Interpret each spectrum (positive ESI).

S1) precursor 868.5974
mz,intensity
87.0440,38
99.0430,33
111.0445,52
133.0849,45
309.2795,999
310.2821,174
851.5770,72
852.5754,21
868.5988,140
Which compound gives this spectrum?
Fragment formulas: 851.5770 C44H83O15+, 309.2795 C20H37O2+, 133.0849 C6H13O3+, 111.0445 C6H7O2+. Likely formula C44H82O15 ([M+NH4]+, ion C44H86NO15+). Estimated probability 0.70. Retention 4.7 min.
Structure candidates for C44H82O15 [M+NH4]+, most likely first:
  17% CCCCCCCCC=CCCCCCCCC(=O)OCCOCCOCCOCCOCCOCCOCCOCCOCCOCCOC(=O)CCCCC(=O)O (in silico)
  83% none of these

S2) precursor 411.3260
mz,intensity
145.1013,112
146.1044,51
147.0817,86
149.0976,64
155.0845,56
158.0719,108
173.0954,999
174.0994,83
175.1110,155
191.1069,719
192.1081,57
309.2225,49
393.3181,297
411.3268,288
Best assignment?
Main product ions: 191.1069 C12H15O2+, 173.0954 C12H13O+. The ion is C28H43O2+. Likely class: Steroids and steroid derivatives. Estimated probability 1.00. Retention 4.7 min.
Structure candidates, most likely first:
  26% Ergosterol peroxide, CC(C)C(C)C=CC(C)C1CCC2C1(C)CCC1C23C=CC2(CC(O)CCC12C)OO3 as [M+H-H2O]+
  12% C=C(CCC(C)C1CCC2C3=C(CCC21C)C1(C)CCC(O)CC1=CC3=O)C(C)C as [M+H]+ (in silico)
  62% none of these

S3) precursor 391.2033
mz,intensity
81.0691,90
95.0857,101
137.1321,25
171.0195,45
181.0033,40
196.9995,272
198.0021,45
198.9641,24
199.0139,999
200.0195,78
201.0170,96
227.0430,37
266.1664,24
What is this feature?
Fragments: 199.0139 C9H8ClO3+, 196.9995 C9H6ClO3+, 95.0857 C7H11+. [M+H]+ of C23H31ClO3, probably Ilicicolin A, CC(C)=CCCC(C)=CCCC(C)=CCc1c(O)c(Cl)c(C)c(C=O)c1O. Estimated probability 0.71. Retention 4.9 min.
Structure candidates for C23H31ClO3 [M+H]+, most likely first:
  71% Ilicicolin A, CC(C)=CCCC(C)=CCCC(C)=CCc1c(O)c(Cl)c(C)c(C=O)c1O
  29% none of these

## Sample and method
Mass spectrometer: Maxis II HD Bruker q-TOF
Run type: standard
Material: 5-methoxy-2,2-dimethylpyrano[3,2-g]chromen-8-one
Dataset: NIH NGC Natural Products 2406 Standards analyzed by untargeted LC-MS/MS in positive ionization mode - part 1
Keywords: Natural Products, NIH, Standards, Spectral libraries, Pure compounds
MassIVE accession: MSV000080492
